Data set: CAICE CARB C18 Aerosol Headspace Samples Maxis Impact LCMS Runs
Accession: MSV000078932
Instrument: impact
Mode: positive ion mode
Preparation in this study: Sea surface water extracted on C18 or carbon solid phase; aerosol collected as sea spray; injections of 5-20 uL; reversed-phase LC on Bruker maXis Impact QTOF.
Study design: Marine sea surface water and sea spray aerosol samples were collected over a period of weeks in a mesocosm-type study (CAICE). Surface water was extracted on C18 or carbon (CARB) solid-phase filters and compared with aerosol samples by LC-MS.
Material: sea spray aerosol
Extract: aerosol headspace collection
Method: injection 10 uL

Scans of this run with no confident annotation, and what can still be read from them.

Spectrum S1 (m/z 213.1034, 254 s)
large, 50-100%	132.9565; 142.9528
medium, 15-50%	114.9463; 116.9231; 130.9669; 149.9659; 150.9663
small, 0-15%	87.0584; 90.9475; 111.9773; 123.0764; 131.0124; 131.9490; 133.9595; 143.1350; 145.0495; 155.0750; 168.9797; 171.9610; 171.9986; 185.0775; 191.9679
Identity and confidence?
Unassigned.

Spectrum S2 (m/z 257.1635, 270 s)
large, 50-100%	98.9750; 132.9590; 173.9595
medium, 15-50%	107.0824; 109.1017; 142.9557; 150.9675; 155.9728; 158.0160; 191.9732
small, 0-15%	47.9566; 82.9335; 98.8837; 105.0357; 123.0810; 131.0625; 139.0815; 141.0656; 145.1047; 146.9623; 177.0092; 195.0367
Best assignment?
Low-mass fragments fit 109.1017 C8H13+.

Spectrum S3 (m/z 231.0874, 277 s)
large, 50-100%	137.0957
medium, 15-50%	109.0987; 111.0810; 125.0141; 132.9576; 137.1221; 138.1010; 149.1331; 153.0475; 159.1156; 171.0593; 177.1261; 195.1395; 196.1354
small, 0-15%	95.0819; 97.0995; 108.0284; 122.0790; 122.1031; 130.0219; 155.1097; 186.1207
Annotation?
Low-mass fragments fit 97.0995 C7H13+.

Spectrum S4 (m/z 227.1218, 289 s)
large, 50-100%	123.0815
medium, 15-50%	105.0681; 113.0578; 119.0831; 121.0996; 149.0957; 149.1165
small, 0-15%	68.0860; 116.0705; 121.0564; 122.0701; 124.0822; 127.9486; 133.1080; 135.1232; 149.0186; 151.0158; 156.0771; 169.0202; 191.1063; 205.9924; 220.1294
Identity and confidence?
Low-mass fragments fit 149.1165 C7H17O3+.

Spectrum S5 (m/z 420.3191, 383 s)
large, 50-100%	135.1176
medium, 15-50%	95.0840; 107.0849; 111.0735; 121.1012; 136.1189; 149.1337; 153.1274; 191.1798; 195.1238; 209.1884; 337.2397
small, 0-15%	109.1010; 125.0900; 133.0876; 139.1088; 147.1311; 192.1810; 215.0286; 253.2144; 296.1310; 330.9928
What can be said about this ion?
Low-mass fragments fit 149.1337 C11H17+, 135.1176 C10H15+.

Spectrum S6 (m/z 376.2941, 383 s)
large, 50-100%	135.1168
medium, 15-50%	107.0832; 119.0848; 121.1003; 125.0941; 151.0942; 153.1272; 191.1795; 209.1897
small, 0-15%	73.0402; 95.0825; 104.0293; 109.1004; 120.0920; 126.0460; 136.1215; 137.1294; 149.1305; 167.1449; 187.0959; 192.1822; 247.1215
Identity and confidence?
Low-mass fragments fit 167.1449 C11H19O+, 73.0402 C2H5N2O+. Ranked ion formulas (unconfirmed): C22H38N3O2+ (score 0.25, explains 67%).

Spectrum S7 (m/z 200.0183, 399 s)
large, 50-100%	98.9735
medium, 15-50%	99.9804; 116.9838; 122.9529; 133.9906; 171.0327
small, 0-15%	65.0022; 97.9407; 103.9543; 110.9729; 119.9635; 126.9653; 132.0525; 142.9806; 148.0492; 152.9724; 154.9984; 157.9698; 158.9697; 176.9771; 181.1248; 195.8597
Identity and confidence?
Mass differences fit CH3NO to 154.9984.

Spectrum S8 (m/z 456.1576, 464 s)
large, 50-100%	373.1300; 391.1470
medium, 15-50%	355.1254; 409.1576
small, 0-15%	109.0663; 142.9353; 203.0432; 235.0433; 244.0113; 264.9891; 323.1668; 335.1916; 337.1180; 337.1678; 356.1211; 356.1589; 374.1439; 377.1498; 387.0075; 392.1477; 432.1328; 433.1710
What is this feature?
Ranked ion formulas (unconfirmed): C23H26N3O5S+ (score 0.16, explains 84%).

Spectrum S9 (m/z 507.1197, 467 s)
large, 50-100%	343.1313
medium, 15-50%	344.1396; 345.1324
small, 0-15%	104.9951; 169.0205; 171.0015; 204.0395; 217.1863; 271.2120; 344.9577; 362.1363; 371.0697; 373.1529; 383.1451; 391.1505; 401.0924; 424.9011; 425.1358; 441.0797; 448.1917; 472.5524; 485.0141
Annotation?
Ranked ion formulas (unconfirmed): C20H24N2NaO12+ (score 0.12, explains 75%).

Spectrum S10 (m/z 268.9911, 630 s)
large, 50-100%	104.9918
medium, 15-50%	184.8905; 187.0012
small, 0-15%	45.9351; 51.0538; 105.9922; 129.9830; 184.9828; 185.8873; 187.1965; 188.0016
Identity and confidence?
Ranked ion formulas (unconfirmed): C11H4ClF2N2O2+ (score 0.45, explains 63%).
